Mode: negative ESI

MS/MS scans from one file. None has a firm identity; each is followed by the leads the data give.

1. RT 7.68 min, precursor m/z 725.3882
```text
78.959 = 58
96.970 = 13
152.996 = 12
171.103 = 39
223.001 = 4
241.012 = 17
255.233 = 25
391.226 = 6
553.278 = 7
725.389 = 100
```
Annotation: Tentatively the lipid PI 25:1;O (C34H63O14P, [M-H]-).
Annotated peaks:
- 725.389 = C34H62O14P- precursor
- 553.278 = C25H46O11P-
- 391.226 = C19H36O6P-
- 255.233 = C16H31O2-
- 241.012 = C6H10O8P-
- 223.001 = C6H8O7P-
- 171.103 = C9H15O3-
- 152.996 = C3H6O5P-
- 96.970 = H2O4P-
- 78.959 = O3P-

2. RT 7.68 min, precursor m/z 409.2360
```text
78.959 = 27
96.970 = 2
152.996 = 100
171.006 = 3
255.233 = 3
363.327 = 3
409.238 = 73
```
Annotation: Probably LPA 16:0, C19H39O7P, as [M-H]-.
Annotated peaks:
- 409.238 = C19H38O7P- precursor
- 152.996 = C3H6O5P-
- 78.959 = O3P-

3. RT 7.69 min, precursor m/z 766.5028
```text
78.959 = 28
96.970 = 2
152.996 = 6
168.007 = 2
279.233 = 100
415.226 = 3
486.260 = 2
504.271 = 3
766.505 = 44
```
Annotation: Tentatively the lipid PS O-36:5 (C42H74NO9P, [M-H]-).
Annotated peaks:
- 766.505 = C42H73NO9P- precursor
- 279.233 = C18H31O2-
- 152.996 = C3H6O5P-
- 78.959 = O3P-

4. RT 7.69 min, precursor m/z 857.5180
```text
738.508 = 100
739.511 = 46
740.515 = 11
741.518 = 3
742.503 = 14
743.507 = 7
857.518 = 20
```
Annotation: Ion formula probably C45H78O13P-.

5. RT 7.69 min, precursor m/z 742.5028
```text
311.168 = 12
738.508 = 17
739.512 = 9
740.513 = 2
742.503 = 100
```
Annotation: Ion formula probably C40H73NO9P-. A better scan would help confirm this.

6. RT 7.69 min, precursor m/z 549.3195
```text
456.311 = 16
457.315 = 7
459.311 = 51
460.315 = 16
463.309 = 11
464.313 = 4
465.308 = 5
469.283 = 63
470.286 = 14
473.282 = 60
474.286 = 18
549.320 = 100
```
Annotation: The ion is C27H50O9P-. A better scan would help confirm this.

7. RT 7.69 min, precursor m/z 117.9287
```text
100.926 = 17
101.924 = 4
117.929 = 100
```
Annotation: Likely inorganic or metal-containing ion. A better scan would help confirm this.

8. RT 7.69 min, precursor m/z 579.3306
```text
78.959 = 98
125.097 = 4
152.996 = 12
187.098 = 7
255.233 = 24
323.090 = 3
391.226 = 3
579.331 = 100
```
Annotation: Probably PA 25:1;O2, C28H53O10P, as [M-H]-.
Annotated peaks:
- 579.331 = C28H52O10P- precursor
- 255.233 = C16H31O2-
- 187.098 = C9H15O4-
- 152.996 = C3H6O5P-
- 78.959 = O3P-

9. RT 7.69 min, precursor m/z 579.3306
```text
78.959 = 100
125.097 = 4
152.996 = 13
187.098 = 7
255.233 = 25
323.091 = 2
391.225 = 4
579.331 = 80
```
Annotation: Probably PA 25:1;O2, C28H53O10P, as [M-H]-.
Annotated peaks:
- 579.331 = C28H52O10P- precursor
- 255.233 = C16H31O2-
- 187.098 = C9H15O4-
- 152.996 = C3H6O5P-
- 78.959 = O3P-

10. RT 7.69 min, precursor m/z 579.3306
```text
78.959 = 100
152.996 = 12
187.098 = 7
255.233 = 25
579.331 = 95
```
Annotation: Probably PA 25:1;O2, C28H53O10P, as [M-H]-.
Annotated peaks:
- 579.331 = C28H52O10P- precursor
- 255.233 = C16H31O2-
- 187.098 = C9H15O4-
- 152.996 = C3H6O5P-
- 78.959 = O3P-

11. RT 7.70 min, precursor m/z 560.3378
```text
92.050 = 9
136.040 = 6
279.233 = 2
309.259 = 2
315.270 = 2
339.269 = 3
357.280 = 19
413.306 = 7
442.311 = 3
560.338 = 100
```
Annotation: Formula candidates: C35H46NO5-, score 0.85. Top candidate: [M-H]- of C35H47NO5. Assuming C35H46NO5-: main product ions: 442.311 C31H40NO-, 413.306 C27H41O3-, 357.280 C24H37O2-, 339.269 C24H35O-, 315.270 C22H35O-, 309.259 C23H33-, 279.233 C18H31O2-, 136.040 C7H6NO2-, 92.050 C6H6N-.

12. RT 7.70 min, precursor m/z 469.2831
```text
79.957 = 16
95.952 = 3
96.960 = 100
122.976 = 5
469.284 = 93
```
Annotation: Tentatively CCCCCCCCCCCCCCOCCOCCOCCOCCOS(=O)(=O)O or a related isomer (C22H46O8S, [M-H]-).
Annotated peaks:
- 469.284 = C22H45O8S- precursor
- 122.976 = C2H3O4S-
- 96.960 = HO4S-
Possible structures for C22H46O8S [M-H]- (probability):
- CCCCCCCCCCCCCCOCCOCCOCCOCCOS(=O)(=O)O 51%
- something else 49%

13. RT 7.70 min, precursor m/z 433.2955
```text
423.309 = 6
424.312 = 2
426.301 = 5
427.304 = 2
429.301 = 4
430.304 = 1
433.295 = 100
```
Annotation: Ion formula probably C26H41O5-. Another ion of the same compound would help confirm this.

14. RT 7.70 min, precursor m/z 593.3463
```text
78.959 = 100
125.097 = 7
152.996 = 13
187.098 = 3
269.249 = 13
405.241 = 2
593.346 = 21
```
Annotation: Tentatively the lipid PA 26:1;O2 (C29H55O10P, [M-H]-).
Annotated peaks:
- 593.346 = C29H54O10P- precursor
- 269.249 = C17H33O2-
- 152.996 = C3H6O5P-
- 125.097 = C8H13O-
- 78.959 = O3P-

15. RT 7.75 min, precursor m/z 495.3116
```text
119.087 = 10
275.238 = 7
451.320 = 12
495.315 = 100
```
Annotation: C31H43O5-; most likely C31H44O5 as [M-H]-. No structure assigned. A better scan would help confirm this.
Annotated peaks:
- 495.315 = C31H43O5- precursor
- 275.238 = C19H31O-
- 119.087 = C9H11-

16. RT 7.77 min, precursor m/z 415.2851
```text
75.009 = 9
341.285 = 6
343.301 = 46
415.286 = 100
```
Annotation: C26H39O4-; most likely C26H40O4 as [M-H]-. No structure assigned.
Annotated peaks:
- 415.286 = C26H39O4- precursor
- 343.301 = C24H39O- (loss of C2O3)
- 341.285 = C24H37O- (loss of C2H2O3)
- 75.009 = C2H3O3-
Possible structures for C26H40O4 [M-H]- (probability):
- C=C(C)CCCC1(C)CCCC2(C)C1=CCC(C)C2(C)CC(O)C1=CC(=O)OC1O 13%
- C=C(C)CCCC1(C)CCCC2C1=CCC(C)C2(C)CC(O)CC1=CC(=O)OC1O 5%
- something else 82%

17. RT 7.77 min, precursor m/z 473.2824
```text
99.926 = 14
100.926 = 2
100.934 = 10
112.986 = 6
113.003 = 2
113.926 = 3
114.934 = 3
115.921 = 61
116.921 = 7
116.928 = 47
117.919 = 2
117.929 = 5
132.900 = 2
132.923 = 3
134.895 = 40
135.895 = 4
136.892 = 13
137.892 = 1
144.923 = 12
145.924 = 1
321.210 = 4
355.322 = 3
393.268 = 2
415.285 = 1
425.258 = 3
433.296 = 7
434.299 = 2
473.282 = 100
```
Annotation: The ion is C28H42O4P-. A better scan would help confirm this. Some main peaks are unassigned, so the spectrum may be mixed.

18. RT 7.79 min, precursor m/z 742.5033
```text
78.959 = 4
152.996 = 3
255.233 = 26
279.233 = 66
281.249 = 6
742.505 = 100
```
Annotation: C40H73NO9P-; most likely C40H74NO9P as [M-H]-. No structure assigned. Class: Glycerophospholipids.
Annotated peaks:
- 742.505 = C40H73NO9P- precursor
- 281.249 = C18H33O2-
- 279.233 = C18H31O2-
- 255.233 = C16H31O2-
- 152.996 = C3H6O5P-
- 78.959 = O3P-
Possible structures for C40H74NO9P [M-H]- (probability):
- CCCCCC=CCC=CCCCCCCCC(=O)OC(COC(=O)CCCCCCCCCCCCCCC)COP(=O)(O)OCCNC=O (in silico) 6%
- CCCCCC=CCC=CCCCCCCCC(=O)OC(COC(=O)CCCCCCCCCCCCCCC)COP(=O)(O)OCC(N)C=O (in silico) 3%
- something else 91%

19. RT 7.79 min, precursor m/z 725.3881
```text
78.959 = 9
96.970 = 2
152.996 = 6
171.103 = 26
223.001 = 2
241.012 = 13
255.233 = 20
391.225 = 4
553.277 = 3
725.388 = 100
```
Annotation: Tentatively the lipid PI 25:1;O (C34H63O14P, [M-H]-).
Annotated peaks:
- 725.388 = C34H62O14P- precursor
- 553.277 = C25H46O11P-
- 391.225 = C19H36O6P-
- 255.233 = C16H31O2-
- 241.012 = C6H10O8P-
- 223.001 = C6H8O7P-
- 171.103 = C9H15O3-
- 152.996 = C3H6O5P-
- 96.970 = H2O4P-
- 78.959 = O3P-
